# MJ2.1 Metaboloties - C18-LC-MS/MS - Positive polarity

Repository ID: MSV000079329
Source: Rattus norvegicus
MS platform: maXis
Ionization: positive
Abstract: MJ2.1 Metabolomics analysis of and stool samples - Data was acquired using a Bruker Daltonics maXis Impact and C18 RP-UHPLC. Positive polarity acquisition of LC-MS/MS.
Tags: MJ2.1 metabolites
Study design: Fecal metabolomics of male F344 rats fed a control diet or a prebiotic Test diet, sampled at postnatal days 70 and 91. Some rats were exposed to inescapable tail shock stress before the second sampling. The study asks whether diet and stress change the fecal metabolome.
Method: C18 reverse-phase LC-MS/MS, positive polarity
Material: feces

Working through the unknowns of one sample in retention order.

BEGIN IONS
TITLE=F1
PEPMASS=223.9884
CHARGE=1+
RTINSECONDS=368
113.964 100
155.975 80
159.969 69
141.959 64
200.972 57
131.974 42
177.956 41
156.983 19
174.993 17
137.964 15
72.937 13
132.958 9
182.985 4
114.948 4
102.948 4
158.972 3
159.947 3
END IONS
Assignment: Reads as inorganic or metal-containing ion. Estimated probability 0.80.

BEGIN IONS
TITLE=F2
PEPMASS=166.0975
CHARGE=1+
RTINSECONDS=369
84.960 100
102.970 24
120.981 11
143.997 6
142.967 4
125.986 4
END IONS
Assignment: Best ion formula, uncertain: C8H12N3O+. This spectrum alone may not be enough to confirm it. Some main peaks are unassigned, so the spectrum may be mixed.

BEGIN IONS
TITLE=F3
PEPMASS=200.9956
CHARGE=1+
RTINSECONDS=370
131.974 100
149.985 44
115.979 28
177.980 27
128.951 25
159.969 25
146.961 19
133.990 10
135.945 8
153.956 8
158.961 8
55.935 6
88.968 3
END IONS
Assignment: Reads as inorganic or metal-containing ion. Estimated probability 0.80.

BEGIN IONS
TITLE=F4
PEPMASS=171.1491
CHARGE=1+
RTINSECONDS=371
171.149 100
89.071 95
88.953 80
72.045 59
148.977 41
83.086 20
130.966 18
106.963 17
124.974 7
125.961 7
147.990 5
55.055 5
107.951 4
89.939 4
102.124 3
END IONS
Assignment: Likely formula C9H18N2O ([M+H]+, ion C9H19N2O+). Estimated probability 0.87.
Candidates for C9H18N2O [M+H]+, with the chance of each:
  3-Cyclohexyl-1,1-dimethylurea, CN(C)C(=O)NC1CCCCC1 31%
  1-Cyclohexyl-3-ethylurea, CCNC(=O)NC1CCCCC1 4%
  none of these 65%
Fragment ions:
  171.149 = C9H19N2O+ (precursor)
  89.071 = C3H9N2O+ (loss of C6H10)
  83.086 = C6H11+ (loss of C3H8N2O)
  72.045 = C3H6NO+ (loss of C6H13N)
  55.055 = C4H7+

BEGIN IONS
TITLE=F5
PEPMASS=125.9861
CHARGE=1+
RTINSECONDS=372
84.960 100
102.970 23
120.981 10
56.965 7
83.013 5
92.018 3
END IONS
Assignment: Likely calcium adduct ion: CaC3H4NO2+. Estimated probability 0.65.

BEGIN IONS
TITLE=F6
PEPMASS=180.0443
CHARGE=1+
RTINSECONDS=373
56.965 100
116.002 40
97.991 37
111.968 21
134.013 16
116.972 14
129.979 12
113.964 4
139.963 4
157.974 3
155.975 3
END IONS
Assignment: Likely calcium adduct ion: CaC6H10N3O+. Estimated probability 0.52.

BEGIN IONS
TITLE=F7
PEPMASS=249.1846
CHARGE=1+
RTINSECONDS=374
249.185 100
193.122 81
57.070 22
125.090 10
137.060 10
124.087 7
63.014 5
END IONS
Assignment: [M+H]+ of C16H24O2, probably 3',5'-Bis(tert-butyl)-4'-hydroxyacetophenone, CC(=O)c1cc(C(C)(C)C)c(O)c(C(C)(C)C)c1. Estimated probability 0.71.
Candidates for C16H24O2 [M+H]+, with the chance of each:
  3',5'-Bis(tert-butyl)-4'-hydroxyacetophenone, CC(=O)c1cc(C(C)(C)C)c(O)c(C(C)(C)C)c1 71%
  methyl 3,5-ditert-butylbenzoate, COC(=O)c1cc(C(C)(C)C)cc(C(C)(C)C)c1 6%
  3,5-ditert-butyl-2-methoxybenzaldehyde, COc1c(C=O)cc(C(C)(C)C)cc1C(C)(C)C 4%
  none of these 19%
Fragment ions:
  249.185 = C16H25O2+ (precursor)
  193.122 = C12H17O2+ from *c1cc(C(C)=O)cc(C(C)(C)C)c1O
  137.060 = C8H9O2+
  57.070 = C4H9+ from *C(C)(C)C

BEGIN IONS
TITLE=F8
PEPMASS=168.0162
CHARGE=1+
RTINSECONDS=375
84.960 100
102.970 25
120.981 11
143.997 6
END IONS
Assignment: Reads as inorganic or metal-containing ion. Estimated probability 0.80.

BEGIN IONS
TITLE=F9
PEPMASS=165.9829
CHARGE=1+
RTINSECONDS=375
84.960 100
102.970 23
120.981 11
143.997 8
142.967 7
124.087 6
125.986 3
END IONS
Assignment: Reads as inorganic or metal-containing ion. Estimated probability 0.80.

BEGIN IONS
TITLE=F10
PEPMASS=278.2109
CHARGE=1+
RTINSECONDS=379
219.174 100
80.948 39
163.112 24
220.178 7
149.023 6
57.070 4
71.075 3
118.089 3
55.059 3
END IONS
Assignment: Best ion formula, uncertain: C17H28NO2+. Estimated probability 0.52.
Fragment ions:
  219.174 = C15H23O+ (loss of C2H5NO)
  163.112 = C11H15O+

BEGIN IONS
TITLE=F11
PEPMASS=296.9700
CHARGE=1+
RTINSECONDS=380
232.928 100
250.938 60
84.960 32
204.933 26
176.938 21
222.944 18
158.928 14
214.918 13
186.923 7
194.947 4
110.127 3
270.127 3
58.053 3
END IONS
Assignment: Reads as inorganic or metal-containing ion. Estimated probability 0.80.

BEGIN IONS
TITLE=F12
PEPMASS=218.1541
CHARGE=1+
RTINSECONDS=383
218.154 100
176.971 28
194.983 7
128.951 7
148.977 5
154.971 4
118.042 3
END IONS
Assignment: Reads as inorganic or metal-containing ion. This scan alone may not settle the call. Estimated probability 0.78.

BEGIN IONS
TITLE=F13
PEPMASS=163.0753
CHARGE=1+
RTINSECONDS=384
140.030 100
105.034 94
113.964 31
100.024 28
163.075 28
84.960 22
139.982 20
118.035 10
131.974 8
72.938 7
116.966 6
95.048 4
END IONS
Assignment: The ion is C10H11O2+.

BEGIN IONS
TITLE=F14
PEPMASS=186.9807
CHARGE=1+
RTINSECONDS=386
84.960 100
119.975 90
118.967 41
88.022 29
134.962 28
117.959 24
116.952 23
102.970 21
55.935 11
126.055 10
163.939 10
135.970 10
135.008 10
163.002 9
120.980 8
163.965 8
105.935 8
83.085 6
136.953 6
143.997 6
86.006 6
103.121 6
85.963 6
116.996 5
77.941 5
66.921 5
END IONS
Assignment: Reads as inorganic or metal-containing ion. Estimated probability 0.80.

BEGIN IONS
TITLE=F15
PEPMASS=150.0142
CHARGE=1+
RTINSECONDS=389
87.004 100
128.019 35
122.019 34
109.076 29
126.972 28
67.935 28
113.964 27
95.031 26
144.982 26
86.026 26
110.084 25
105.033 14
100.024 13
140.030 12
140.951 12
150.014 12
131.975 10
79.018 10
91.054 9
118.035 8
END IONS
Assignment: Mass differences fit CO to 122.019.

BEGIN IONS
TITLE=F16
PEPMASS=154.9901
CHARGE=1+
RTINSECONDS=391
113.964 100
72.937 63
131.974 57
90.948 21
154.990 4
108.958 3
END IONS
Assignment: Reads as inorganic or metal-containing ion. Estimated probability 0.80.
